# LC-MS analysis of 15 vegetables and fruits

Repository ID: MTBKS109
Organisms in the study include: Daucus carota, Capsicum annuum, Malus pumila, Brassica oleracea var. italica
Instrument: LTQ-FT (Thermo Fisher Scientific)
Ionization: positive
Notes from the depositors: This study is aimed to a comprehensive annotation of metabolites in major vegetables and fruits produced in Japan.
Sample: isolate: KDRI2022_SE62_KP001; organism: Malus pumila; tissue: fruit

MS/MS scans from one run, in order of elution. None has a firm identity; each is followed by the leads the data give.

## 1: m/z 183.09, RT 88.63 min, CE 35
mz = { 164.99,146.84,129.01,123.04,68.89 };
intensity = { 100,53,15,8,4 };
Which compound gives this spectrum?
Tentative composition C6H15O6+. The call may need more than this one scan.

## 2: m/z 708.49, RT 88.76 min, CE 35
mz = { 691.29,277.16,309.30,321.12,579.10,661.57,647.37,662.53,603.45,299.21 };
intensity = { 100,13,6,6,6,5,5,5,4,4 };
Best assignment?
Tentative composition C36H70NO12+. The call may need more than this one scan.

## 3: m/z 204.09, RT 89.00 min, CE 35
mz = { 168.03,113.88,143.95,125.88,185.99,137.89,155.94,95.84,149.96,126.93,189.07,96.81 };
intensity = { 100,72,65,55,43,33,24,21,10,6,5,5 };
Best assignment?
Tentative composition C8H14NO5+. The call may need more than this one scan.
